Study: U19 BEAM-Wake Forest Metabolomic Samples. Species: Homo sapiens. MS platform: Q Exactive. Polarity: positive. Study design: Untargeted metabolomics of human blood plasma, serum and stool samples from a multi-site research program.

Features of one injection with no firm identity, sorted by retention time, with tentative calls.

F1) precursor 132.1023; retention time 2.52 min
{"data": [[60.045,34],[69.070,36],[70.066,30],[72.081,36],[72.938,35],[78.999,18],[79.997,13],[86.060,17],[86.097,1000,"C5H12N+"],[87.100,56],[88.004,336],[88.039,90,"C3H6NO2+"],[89.002,182],[90.001,25],[90.055,13],[90.948,11],[91.889,19],[97.010,98],[97.029,16],[98.007,43],[99.003,12],[113.964,27],[114.092,13],[115.964,101],[116.071,18],[116.972,12],[117.960,42],[122.019,19],[132.102,36,"C6H14NO2+ precursor"]]}
ID: Tentatively Leucine, CC(C)CC(N)C(=O)O or a related isomer (C6H13NO2, [M+H]+).
Structure candidates for C6H13NO2 [M+H]+, most likely first: Leucine, CC(C)CC(N)C(=O)O 0.65; Isoleucine, CCC(C)C(N)C(=O)O 0.08; other 0.27

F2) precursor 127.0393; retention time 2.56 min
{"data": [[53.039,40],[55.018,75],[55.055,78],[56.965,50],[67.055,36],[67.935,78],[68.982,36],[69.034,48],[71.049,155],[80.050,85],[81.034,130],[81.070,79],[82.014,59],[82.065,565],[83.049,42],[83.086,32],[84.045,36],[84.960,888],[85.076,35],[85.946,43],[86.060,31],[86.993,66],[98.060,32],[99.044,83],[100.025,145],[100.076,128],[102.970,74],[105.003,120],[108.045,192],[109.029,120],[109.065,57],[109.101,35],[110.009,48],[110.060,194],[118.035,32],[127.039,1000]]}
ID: Best ion formula, uncertain: C6H7O3+. This ion alone may not settle the call. Much of the strong signal is not assigned to this ion.

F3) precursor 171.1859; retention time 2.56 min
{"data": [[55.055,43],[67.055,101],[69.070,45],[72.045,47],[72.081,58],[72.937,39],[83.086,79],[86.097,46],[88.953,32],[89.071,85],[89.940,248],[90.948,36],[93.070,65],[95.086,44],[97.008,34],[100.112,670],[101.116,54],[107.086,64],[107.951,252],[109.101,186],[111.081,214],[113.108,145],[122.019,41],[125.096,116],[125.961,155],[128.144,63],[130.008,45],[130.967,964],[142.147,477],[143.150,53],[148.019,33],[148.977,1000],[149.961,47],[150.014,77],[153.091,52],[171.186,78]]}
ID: Ion formula C10H23N2+; adduct and structure open. A better scan would help confirm this. Much of the strong signal is not assigned to this ion.

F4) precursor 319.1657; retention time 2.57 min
{"data": [[60.081,168,"C3H10N+ protonated trimethylamine"],[74.097,28],[85.029,1000,"C4H5O2+ acylcarnitine marker"],[86.032,44],[97.011,25],[105.118,23],[110.059,24],[130.066,820,"C9H8N+ indolylmethyl (quinolinium)"],[131.069,87],[142.033,106],[144.103,49,"C7H14NO2+ (piece *C(CC(=O)[O-])C[N+](C)(C)C)"],[150.807,26],[154.997,27],[160.043,36],[170.027,29],[176.071,234,"C10H10NO2+ (piece *OC(=O)Cc1c[nH]c2ccccc12)"],[177.075,60],[204.045,36],[260.092,113,"C14H14NO4+"],[282.273,28],[319.166,799,"C17H23N2O4+ precursor"]]}
ID: Likely C[N+](C)(C)CC(CC(=O)[O-])OC(=O)Cc1c[nH]c2ccccc12 (C17H22N2O4, [M+H]+).
Structure candidates for C17H22N2O4 [M+H]+, most likely first: C[N+](C)(C)CC(CC(=O)[O-])OC(=O)Cc1c[nH]c2ccccc12 0.71; other 0.29

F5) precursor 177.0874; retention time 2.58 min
{"data": [[55.935,28],[56.050,295,"C3H6N+"],[57.053,14],[70.958,11],[74.060,10],[88.968,25],[90.948,17],[102.055,1000,"C4H8NO2+ (piece *CCNCC(=O)O)"],[103.058,48],[107.951,15],[125.003,13],[128.951,113],[131.082,71,"C5H11N2O2+"],[132.081,347],[135.946,53],[146.962,40],[153.956,15],[158.961,14],[159.077,37],[177.087,93,"C6H13N2O4+ precursor"]]}
ID: Likely Ethylenediaminediacetic acid, O=C(O)CNCCNCC(=O)O (C6H12N2O4, [M+H]+).
Structure candidates for C6H12N2O4 [M+H]+, most likely first: Ethylenediaminediacetic acid, O=C(O)CNCCNCC(=O)O 0.77; 2-amino-4-(2-aminoacetyl)oxybutanoic acid, NCC(=O)OCCC(N)C(=O)O 0.04; other 0.19

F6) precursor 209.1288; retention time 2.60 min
{"data": [[63.988,26],[77.043,29],[86.097,38,"C5H12N+"],[91.888,76],[111.092,33,"C6H11N2+"],[114.055,49,"C5H8NO2+"],[124.113,133,"C8H14N+"],[125.072,91,"C6H9N2O+"],[126.128,63,"C8H16N+"],[126.930,33],[139.112,55,"C9H15O+"],[151.039,49],[153.139,361,"C9H17N2+"],[173.954,30],[181.134,104,"C10H17N2O+"],[185.928,58],[187.918,46],[190.108,45],[194.868,28],[203.938,36],[209.129,1000,"C11H17N2O2+ precursor"]]}
ID: Best ion formula, uncertain: C11H17N2O2+.

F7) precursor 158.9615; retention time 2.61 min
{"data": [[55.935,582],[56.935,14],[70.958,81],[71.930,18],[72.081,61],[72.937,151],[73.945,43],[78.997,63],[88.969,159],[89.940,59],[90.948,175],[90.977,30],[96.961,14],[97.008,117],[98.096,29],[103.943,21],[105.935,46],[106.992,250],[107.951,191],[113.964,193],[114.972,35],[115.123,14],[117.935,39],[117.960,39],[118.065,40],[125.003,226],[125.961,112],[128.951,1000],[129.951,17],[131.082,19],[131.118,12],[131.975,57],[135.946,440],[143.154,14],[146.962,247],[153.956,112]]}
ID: Likely inorganic or metal-containing ion.

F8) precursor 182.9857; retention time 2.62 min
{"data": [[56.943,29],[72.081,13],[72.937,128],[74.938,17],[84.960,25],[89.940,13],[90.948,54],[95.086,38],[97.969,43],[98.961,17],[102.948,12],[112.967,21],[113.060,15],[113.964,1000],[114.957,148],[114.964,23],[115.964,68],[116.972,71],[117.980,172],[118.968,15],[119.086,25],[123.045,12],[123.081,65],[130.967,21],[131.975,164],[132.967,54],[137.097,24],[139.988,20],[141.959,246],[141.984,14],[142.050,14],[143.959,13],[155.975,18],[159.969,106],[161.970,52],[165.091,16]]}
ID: Likely inorganic or metal-containing ion.
